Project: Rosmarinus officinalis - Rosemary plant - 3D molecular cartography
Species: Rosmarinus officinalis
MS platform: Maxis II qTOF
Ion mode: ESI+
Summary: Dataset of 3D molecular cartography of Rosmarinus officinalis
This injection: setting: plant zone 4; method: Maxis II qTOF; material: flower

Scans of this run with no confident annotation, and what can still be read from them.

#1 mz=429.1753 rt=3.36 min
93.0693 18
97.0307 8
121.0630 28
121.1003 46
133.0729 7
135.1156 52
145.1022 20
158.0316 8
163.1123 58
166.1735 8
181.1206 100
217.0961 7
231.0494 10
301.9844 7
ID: Tentative composition C20H29O10+. A better scan would help confirm this.

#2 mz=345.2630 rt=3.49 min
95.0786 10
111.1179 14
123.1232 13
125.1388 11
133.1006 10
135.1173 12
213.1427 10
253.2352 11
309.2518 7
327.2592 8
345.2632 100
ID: Tentative composition C19H37O5+.

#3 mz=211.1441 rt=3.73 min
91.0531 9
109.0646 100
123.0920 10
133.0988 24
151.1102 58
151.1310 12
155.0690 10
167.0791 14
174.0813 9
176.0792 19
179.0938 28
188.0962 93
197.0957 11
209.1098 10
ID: Tentative composition C11H19N2O2+. A better scan would help confirm this. Some main peaks are unassigned, so the spectrum may be mixed.

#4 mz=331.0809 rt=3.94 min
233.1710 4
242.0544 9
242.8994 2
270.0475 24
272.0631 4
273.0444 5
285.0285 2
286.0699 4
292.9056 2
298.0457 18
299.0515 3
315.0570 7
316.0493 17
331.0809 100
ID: The ion is C17H15O7+.

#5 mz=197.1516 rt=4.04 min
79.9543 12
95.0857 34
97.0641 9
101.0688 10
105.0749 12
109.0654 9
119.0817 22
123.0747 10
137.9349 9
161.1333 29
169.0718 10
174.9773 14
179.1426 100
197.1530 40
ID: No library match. No confident formula.

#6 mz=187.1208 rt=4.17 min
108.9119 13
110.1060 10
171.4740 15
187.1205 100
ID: Tentative composition C10H16N2Na+. This ion alone may not settle the call.

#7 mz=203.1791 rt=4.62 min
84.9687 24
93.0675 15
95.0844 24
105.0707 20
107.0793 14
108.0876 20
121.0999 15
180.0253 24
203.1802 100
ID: Tentative composition C15H23+.

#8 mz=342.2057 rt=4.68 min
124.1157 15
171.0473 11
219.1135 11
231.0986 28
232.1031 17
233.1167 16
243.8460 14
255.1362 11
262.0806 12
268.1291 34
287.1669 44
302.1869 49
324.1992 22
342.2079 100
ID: Tentative composition C21H28NO3+.

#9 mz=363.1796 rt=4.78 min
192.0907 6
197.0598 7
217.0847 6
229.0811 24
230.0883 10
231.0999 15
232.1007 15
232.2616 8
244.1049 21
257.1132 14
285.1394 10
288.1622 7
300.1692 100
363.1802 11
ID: The ion is C20H27O6+. A better scan would help confirm this.

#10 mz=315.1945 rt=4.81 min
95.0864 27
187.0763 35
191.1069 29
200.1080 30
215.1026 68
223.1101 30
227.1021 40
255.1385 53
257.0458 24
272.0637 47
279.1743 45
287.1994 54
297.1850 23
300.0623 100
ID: Ion C20H27O3+, likely [M+H]+ of C20H26O3; structure open.

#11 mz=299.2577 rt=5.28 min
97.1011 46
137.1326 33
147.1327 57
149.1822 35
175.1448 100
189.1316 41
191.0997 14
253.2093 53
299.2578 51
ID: Ion C18H35O3+, likely [M+H]+ of C18H34O3; structure open.

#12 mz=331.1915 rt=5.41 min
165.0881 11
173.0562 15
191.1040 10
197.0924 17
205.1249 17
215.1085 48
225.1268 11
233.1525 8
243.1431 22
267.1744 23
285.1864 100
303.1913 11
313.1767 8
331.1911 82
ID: Tentative composition C20H27O4+. A better scan would help confirm this.

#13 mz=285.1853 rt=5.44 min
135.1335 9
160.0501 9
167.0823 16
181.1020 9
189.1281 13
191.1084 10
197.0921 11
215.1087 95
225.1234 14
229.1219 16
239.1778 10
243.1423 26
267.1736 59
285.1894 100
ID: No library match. No confident formula. Precursor loses H2O to 267.1736, C4H8 to 229.1219.

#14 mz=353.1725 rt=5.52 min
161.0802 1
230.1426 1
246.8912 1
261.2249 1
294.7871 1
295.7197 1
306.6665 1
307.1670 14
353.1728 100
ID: Tentative composition C20H26NaO4+. (p = 0.50).
Peak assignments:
- 353.1728 C20H26NaO4+ precursor
- 307.1670 C19H24NaO2+ (CH2O2 lost)
- 161.0802 C7H13O4+
Chance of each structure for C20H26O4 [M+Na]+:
- CC12CCC3C(CC(=O)C4=CC(OC=O)CCC43C)C1CCC2=O 0.11
- something else 0.89

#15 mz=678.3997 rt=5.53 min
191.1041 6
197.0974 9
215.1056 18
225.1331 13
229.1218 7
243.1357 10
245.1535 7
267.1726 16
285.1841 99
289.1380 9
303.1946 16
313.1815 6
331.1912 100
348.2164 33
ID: [2M+NH4]+ of C20H26O4; a weak lead is Carnosol, CC(C)c1cc2c(c(O)c1O)C13CCCC(C)(C)C1CC2OC3=O or something close to it. Likely class: Prenol lipids. This ion alone may not settle the call. (p = 0.54).
Peak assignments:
- 348.2164 C20H30NO4+
- 331.1912 C20H27O4+
- 303.1946 C19H27O3+
- 285.1841 C19H25O2+
- 267.1726 C19H23O+
- 245.1535 C16H21O2+
- 229.1218 C15H17O2+
- 225.1331 C9H21O6+
- 215.1056 C14H15O2+

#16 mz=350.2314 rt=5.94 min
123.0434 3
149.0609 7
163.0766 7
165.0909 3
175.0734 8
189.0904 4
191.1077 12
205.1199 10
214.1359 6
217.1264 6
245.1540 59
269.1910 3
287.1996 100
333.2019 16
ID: [M+NH4]+ of C20H28O4, probably Carnosic acid, CC(C)c1cc2c(c(O)c1O)C1(C(=O)O)CCCC(C)(C)C1CC2. (p = 0.72).
Peak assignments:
- 287.1996 C19H27O2+ (*C12CCCC(C)(C)C1CCc1cc(C(C)C)c(O)c(O)c12)
- 245.1540 C16H21O2+
- 191.1077 C12H15O2+
Chance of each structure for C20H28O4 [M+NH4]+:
- Carnosic acid, CC(C)c1cc2c(c(O)c1O)C1(C(=O)O)CCCC(C)(C)C1CC2 0.72
- CC(C)c1cc(O)c2c(c1O)CCC1C(C)(C)CCCC21C(=O)O 0.07
- CC(C)c1cc2c(c(O)c1O)C1(OC=O)CCCC(C)(C)C1CC2 0.05
- something else 0.16

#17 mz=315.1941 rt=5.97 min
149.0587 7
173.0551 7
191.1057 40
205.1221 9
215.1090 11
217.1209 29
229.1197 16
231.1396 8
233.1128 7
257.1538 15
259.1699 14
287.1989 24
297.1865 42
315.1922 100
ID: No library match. Candidate ion formulas, none certain: C20H27O3+ (score 0.91, explains 53%). If C20H27O3+: peaks explained: 297.1865 C20H25O2+, 287.1989 C19H27O2+, 259.1699 C17H23O2+, 257.1538 C17H21O2+, 217.1209 C14H17O2+, 205.1221 C13H17O2+, 191.1057 C12H15O2+, 149.0587 C9H9O2+. Precursor loses CO to 287.1989.

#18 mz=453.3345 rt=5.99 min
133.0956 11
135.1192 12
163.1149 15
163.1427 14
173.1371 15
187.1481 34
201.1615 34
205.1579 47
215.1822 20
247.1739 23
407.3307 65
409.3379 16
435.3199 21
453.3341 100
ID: Tentative composition C30H45O3+.

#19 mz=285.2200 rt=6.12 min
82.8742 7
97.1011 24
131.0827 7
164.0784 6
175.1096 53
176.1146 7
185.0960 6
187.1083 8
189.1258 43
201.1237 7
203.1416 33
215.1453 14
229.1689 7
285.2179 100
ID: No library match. No confident formula. By mass alone: 97.1011 C7H13+.

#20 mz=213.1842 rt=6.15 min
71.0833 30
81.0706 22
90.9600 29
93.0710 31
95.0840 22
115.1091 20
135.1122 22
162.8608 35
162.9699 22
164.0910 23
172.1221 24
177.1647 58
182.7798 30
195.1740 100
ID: Ion C13H25O2+, likely [M+H]+ of C13H24O2; structure open.

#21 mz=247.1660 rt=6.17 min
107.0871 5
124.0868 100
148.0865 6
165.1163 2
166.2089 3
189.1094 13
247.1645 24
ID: Tentative composition C12H19N6+. (p = 0.74).
Peak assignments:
- 247.1645 C12H19N6+ precursor
- 148.0865 C8H10N3+ (C4H9N3 lost)
- 124.0868 C6H10N3+

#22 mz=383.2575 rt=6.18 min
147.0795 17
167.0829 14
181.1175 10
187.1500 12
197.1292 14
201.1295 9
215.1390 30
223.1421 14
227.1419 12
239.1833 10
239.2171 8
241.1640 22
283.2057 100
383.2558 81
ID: Tentative composition C25H35O3+. (p = 0.77).
Peak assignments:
- 383.2558 C25H35O3+ precursor
- 283.2057 C20H27O+
- 227.1419 C16H19O+
- 147.0795 C10H11O+

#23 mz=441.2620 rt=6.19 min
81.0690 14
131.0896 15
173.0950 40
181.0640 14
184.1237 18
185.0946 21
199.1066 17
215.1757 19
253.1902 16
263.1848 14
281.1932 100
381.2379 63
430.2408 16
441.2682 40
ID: Tentative composition C27H37O5+. A better scan would help confirm this. Some main peaks are unassigned, so the spectrum may be mixed.

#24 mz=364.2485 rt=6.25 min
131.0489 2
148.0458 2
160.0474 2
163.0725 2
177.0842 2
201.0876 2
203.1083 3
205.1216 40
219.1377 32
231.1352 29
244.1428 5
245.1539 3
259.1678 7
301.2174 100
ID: [M+NH4]+ of C21H30O4; a weak lead is COc1c(C(C)C)cc2c(c1O)C1(C(=O)O)CCCC(C)(C)C1CC2 or something close to it. Likely class: Prenol lipids. (p = 0.68).
Peak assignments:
- 301.2174 C20H29O2+ (CH5NO2 lost)
- 259.1678 C17H23O2+
- 219.1377 C14H19O2+
- 205.1216 C13H17O2+
Chance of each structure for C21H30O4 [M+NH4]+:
- COC(=O)C12CCCC(C)(C)C1CCc1cc(C(C)C)c(O)c(O)c12 0.23
- COc1c(C(C)C)cc2c(c1O)C1(C(=O)O)CCCC(C)(C)C1CC2 0.16
- COc1c(O)c(C(C)C)cc2c1C1(C(=O)O)CCCC(C)(C)C1CC2 0.13
- 12-Hydroxy-11-methoxy-8,11,13-abietatrien-20-oic acid, CCCc1cc2c(c(OC)c1O)C1(C(=O)O)CCCC(C)(C)C1CC2 0.10
- CC(C)c1cc2c(c(O)c1O)C1(C(=O)O)CCCC(C)(C)C1(C)CC2 0.08
- something else 0.30

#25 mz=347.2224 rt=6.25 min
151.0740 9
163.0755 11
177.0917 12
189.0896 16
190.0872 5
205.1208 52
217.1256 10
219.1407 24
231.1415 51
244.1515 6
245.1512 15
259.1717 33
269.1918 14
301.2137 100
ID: The ion is C21H31O4+. A better scan would help confirm this.

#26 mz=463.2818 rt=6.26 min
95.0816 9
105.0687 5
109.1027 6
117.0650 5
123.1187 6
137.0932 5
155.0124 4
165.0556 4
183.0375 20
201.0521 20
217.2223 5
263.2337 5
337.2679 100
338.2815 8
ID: Tentative composition C23H44O7P+. A better scan would help confirm this.

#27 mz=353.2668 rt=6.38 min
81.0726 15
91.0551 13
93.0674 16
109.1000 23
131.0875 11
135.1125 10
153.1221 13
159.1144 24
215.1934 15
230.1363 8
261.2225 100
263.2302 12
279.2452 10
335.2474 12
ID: Tentative composition C21H37O4+. A better scan would help confirm this.

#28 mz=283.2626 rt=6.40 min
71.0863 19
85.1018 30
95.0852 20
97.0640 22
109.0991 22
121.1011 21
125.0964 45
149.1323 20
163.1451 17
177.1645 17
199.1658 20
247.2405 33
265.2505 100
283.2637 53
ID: The ion is C18H35O2+. A better scan would help confirm this.

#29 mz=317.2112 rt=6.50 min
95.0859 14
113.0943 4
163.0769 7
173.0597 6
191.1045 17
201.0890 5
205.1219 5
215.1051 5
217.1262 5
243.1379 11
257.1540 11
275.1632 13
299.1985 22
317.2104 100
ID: The ion is C20H29O3+. (p = 1.00).
Peak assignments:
- 317.2104 C20H29O3+ precursor
- 299.1985 C20H27O2+ (H2O lost)
- 275.1632 C17H23O3+ (C3H6 lost)
- 257.1540 C17H21O2+ (C3H8O lost)
- 243.1379 C16H19O2+ (C4H10O lost)
- 215.1051 C14H15O2+
- 205.1219 C13H17O2+
- 173.0597 C11H9O2+
- 95.0859 C7H11+
Chance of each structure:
- CC1(C(=O)O)CCCC2(C)C3=CCC4CC3(CCC12)CC4(O)CO as [M+H-H2O]+ 0.26
- 11-Hydroxysugiol, CC(C)c1cc2c(c(O)c1O)C1(C)CCCC(C)(C)C1CC2=O as [M+H]+ 0.07
- Royleanone, CC(C)C1=C(O)C2=C(C(=O)C1=O)C1(C)CCCC(C)(C)C1CC2 as [M+H]+ 0.06
- 20-deoxocarnosol, CC(C)c1cc2c(c(O)c1O)C13CCCC(C)(C)C1CC2OC3 as [M+H]+ 0.05
- CC(C)c1cc(O)c2c(c1O)C(=O)CC1C(C)(C)CCCC21C as [M+H]+ 0.04
- something else 0.52
